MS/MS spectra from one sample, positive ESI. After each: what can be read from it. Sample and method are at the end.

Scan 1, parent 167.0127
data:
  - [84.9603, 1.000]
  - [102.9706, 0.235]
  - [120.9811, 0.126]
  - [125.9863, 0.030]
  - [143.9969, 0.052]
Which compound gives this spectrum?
Reads as inorganic or metal-containing ion. Confidence 0.80. Retention time: 497 s.

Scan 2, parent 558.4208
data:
  - [80.9481, 0.045]
  - [97.0651, 0.051, "C6H9O+"]
  - [101.0961, 0.072, "C6H13O+"]
  - [115.0755, 0.156, "C6H11O2+"]
  - [117.0913, 1.000, "C6H13O2+"]
  - [147.1794, 0.034]
  - [158.9012, 0.031]
  - [175.1328, 0.448, "C9H19O3+"]
  - [233.1747, 0.118, "C12H25O4+"]
  - [308.0345, 0.034]
  - [313.2314, 0.039]
  - [313.2632, 0.036]
  - [413.9197, 0.034]
  - [549.5662, 0.039]
Identity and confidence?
Tentatively PPG (9), CC(O)COC(C)COC(C)COC(C)COC(C)COC(C)COC(C)COC(C)COC(C)CO (C27H56O10, [M+NH4]+). Class: Organooxygen compounds. Confidence 0.66. Retention time: 497 s.
Possible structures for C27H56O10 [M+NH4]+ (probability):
- PPG (9), CC(O)COC(C)COC(C)COC(C)COC(C)COC(C)COC(C)COC(C)COC(C)CO: 66%
- not listed: 34%

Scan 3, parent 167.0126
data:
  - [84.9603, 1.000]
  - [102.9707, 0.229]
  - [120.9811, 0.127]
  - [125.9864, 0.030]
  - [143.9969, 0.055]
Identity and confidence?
Reads as inorganic or metal-containing ion. Confidence 0.80. Retention time: 502 s.

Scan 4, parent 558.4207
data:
  - [99.0810, 0.037]
  - [101.0965, 0.034]
  - [115.0757, 0.120, "C6H11O2+"]
  - [117.0913, 1.000, "C6H13O2+"]
  - [175.1329, 0.439, "C9H19O3+"]
  - [233.1747, 0.144, "C12H25O4+"]
  - [291.2158, 0.032]
What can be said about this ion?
Tentatively PPG (9), CC(O)COC(C)COC(C)COC(C)COC(C)COC(C)COC(C)COC(C)COC(C)CO (C27H56O10, [M+NH4]+). Class: Organooxygen compounds. Confidence 0.67. Retention time: 502 s.
Possible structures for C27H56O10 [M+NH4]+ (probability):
- PPG (9), CC(O)COC(C)COC(C)COC(C)COC(C)COC(C)COC(C)COC(C)COC(C)CO: 67%
- not listed: 33%

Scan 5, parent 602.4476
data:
  - [99.0811, 0.060, "C6H11O+"]
  - [101.0965, 0.050, "C6H13O+"]
  - [103.0757, 0.099, "C5H11O2+"]
  - [115.0754, 0.161, "C6H11O2+"]
  - [117.0912, 1.000, "C6H13O2+"]
  - [175.1330, 0.412, "C9H19O3+"]
  - [188.1506, 0.034]
  - [233.1747, 0.131, "C12H25O4+"]
  - [255.7538, 0.035]
  - [262.9233, 0.042]
  - [401.4292, 0.045]
  - [450.2434, 0.044]
What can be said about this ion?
C29H64NO11+; most likely C29H60O11 as [M+NH4]+. No structure assigned. Confidence 0.89. Retention time: 503 s.
Possible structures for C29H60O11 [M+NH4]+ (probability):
- CC(O)COC(C)COC(C)COC(C)COC(C)COC(C)COC(C)COC(C)COC(C)COCCO (in silico): 13%
- CC(CO)OCC(C)OCC(C)OCC(C)OCC(C)OCC(C)OCC(C)OCC(C)OCC(C)OCCO (in silico): 7%
- CCOCC(O)COC(C)COC(C)COC(C)COC(C)COC(C)COC(C)COC(C)COC(C)CO: 6%
- not listed: 74%

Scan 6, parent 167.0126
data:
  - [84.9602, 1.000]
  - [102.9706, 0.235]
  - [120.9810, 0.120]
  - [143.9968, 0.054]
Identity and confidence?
Reads as inorganic or metal-containing ion. Confidence 0.80. Retention time: 507 s.

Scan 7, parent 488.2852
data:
  - [83.0860, 0.210, "C6H11+"]
  - [87.0446, 0.097, "C4H7O2+"]
  - [89.0602, 0.041, "C4H9O2+"]
  - [97.1015, 0.144, "C7H13+"]
  - [103.0395, 0.142, "C4H7O3+"]
  - [121.0651, 0.063, "C8H9O+"]
  - [125.0963, 0.070, "C8H13O+"]
  - [135.0806, 0.056, "C9H11O+"]
  - [143.1067, 0.162, "C8H15O2+"]
  - [165.0545, 0.034]
  - [197.1177, 0.039]
  - [407.2435, 0.124, "C23H35O6+ (CH7NO3 lost)"]
  - [435.2365, 0.120]
  - [453.2481, 1.000, "C24H37O8+ (H2O + NH3 lost)"]
Identity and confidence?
Tentative composition C24H42NO9+. Confidence 0.51. Retention time: 508 s.

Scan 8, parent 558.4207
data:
  - [97.0653, 0.039]
  - [101.0966, 0.076, "C6H13O+"]
  - [115.0756, 0.234, "C6H11O2+"]
  - [117.0913, 1.000, "C6H13O2+"]
  - [175.1326, 0.494, "C9H19O3+"]
  - [233.1749, 0.192, "C12H25O4+"]
  - [251.1852, 0.038]
  - [291.2171, 0.036]
  - [349.2561, 0.037]
Annotation?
Tentatively PPG (9), CC(O)COC(C)COC(C)COC(C)COC(C)COC(C)COC(C)COC(C)COC(C)CO (C27H56O10, [M+NH4]+). Class: Organooxygen compounds. Confidence 0.67. Retention time: 513 s.
Possible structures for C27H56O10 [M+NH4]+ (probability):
- PPG (9), CC(O)COC(C)COC(C)COC(C)COC(C)COC(C)COC(C)COC(C)COC(C)CO: 67%
- not listed: 33%

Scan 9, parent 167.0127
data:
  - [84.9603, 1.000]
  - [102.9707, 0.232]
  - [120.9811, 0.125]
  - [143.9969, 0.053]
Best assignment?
Reads as inorganic or metal-containing ion. Confidence 0.80. Retention time: 518 s.

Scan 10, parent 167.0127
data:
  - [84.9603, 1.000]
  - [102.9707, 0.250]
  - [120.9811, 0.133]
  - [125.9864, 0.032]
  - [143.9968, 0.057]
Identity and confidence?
Reads as inorganic or metal-containing ion. Confidence 0.80. Retention time: 523 s.

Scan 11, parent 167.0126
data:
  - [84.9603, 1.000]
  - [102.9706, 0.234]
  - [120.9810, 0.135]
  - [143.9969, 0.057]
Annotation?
Reads as inorganic or metal-containing ion. Confidence 0.80. Retention time: 529 s.

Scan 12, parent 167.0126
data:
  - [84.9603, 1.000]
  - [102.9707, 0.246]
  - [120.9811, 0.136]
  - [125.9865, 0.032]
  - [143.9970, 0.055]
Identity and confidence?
Reads as inorganic or metal-containing ion. Confidence 0.80. Retention time: 541 s.

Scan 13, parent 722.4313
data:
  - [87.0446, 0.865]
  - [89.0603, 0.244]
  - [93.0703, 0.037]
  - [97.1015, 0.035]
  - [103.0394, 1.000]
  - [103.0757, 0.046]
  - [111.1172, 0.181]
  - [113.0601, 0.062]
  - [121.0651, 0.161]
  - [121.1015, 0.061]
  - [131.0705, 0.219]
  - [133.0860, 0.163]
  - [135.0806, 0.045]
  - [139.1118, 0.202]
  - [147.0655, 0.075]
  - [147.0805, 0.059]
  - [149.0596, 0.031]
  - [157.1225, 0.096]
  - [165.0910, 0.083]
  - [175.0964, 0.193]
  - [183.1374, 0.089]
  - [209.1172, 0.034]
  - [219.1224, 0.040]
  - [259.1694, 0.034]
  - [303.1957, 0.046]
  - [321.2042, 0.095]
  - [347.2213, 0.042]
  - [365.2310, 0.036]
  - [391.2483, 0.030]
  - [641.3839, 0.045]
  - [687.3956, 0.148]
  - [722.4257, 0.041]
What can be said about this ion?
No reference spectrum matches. Candidate ion formulas, none certain: C35H64NO14+, score 0.73. The first would be C35H60O14 as [M+NH4]+. Under C35H64NO14+: peaks explained: 687.3956 C35H59O13+, 303.1957 C19H27O3+, 219.1224 C10H19O5+, 175.0964 C8H15O4+, 165.0910 C10H13O2+, 157.1225 C9H17O2+, 147.0805 C10H11O+, 147.0655 C6H11O4+, 139.1118 C9H15O+, 135.0806 C9H11O+, 131.0705 C6H11O3+, 121.1015 C9H13+, 121.0651 C8H9O+, 113.0601 C6H9O2+, 111.1172 C8H15+, 103.0757 C5H11O2+, 103.0394 C4H7O3+, 89.0603 C4H9O2+, 87.0446 C4H7O2+. Mass differences fit H2O + NH3 to 687.3956. Retention time: 551 s.

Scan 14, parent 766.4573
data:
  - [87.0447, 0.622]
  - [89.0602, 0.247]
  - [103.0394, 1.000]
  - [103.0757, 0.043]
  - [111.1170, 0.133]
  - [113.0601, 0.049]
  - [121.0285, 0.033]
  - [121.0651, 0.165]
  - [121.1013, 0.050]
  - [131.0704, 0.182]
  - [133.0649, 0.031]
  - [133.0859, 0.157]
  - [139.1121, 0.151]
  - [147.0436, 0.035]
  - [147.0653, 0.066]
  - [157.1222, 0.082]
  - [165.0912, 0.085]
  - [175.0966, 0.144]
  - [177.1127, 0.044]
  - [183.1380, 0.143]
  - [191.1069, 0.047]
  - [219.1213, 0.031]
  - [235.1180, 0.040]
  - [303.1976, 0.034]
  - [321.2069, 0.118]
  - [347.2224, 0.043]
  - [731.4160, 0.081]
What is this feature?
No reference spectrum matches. No formula scored well. Small ions: 139.1121 C9H15O+, 131.0704 C6H11O3+, 121.1013 C9H13+, 121.0651 C8H9O+, 111.1170 C8H15+, 103.0394 C4H7O3+, 89.0602 C4H9O2+, 87.0447 C4H7O2+. Retention time: 552 s.

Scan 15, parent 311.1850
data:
  - [111.0445, 0.048, "C6H7O2+"]
  - [153.0546, 0.103, "C8H9O3+"]
  - [181.0495, 0.039]
  - [181.1229, 0.041, "C11H17O2+"]
  - [191.1062, 0.055, "C12H15O2+"]
  - [209.1171, 1.000, "C12H17O3+"]
  - [237.1120, 0.824, "C13H17O4+ (C4H10O lost)"]
  - [255.1224, 0.140, "C13H19O5+ (C4H8 lost)"]
  - [293.1762, 0.073, "C17H25O4+ (H2O lost)"]
  - [311.1835, 0.044, "precursor"]
Annotation?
C17H27O5+; most likely C17H26O5 as [M+H]+. No structure assigned. Confidence 0.83. Retention time: 555 s.

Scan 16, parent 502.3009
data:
  - [87.0446, 1.000, "C4H7O2+"]
  - [89.0603, 0.257, "C4H9O2+"]
  - [95.0858, 0.069, "C7H11+"]
  - [103.0395, 0.862, "C4H7O3+"]
  - [111.1173, 0.193, "C8H15+"]
  - [121.0652, 0.230, "C8H9O+"]
  - [131.0702, 0.336, "C6H11O3+"]
  - [133.0653, 0.082, "C9H9O+"]
  - [133.0860, 0.208]
  - [135.0807, 0.188, "C9H11O+"]
  - [145.0646, 0.081, "C10H9O+"]
  - [147.0807, 0.381, "C10H11O+"]
  - [157.1225, 0.171, "C9H17O2+"]
  - [159.0809, 0.134, "C11H11O+"]
  - [161.0964, 0.312, "C11H13O+"]
  - [165.0915, 0.117, "C10H13O2+"]
  - [173.0961, 0.080, "C12H13O+"]
  - [175.1115, 0.109, "C12H15O+"]
  - [179.1073, 0.123, "C11H15O2+"]
  - [191.1063, 0.121, "C12H15O2+"]
  - [203.1073, 0.146, "C13H15O2+"]
  - [205.1223, 0.086, "C13H17O2+"]
  - [223.1335, 0.115, "C13H19O3+"]
  - [231.1752, 0.163, "C16H23O+"]
  - [243.1747, 0.150, "C17H23O+"]
  - [245.1907, 0.182, "C17H25O+"]
  - [275.2007, 0.216, "C18H27O2+"]
  - [287.2002, 0.367]
  - [289.2171, 0.143, "C19H29O2+"]
  - [307.2262, 0.451]
  - [309.1691, 0.068]
  - [335.2217, 0.850, "C20H31O4+"]
  - [375.2525, 0.125]
  - [393.2646, 0.361, "C23H37O5+"]
  - [421.2581, 0.932]
  - [439.2690, 0.213, "C24H39O7+ (CH5NO2 lost)"]
What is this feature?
C25H44NO9+; most likely C25H40O9 as [M+NH4]+. No structure assigned. Confidence 0.79. Retention time: 557 s.

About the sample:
Source given for the study: environmental samples
MS platform: Q Exactive
Preparation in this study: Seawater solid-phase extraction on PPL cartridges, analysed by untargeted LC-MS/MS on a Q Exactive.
Study design: Coastal seawater samples from Algoa Bay, South Africa, collected in 2019, were extracted and profiled by untargeted LC-MS/MS to characterise dissolved organic matter. Runs include DOM samples, Green and Salty sample groups, blanks and pooled QCs.
Material: coastal sea water DOM
Extract: PPL solid-phase extraction
Dataset: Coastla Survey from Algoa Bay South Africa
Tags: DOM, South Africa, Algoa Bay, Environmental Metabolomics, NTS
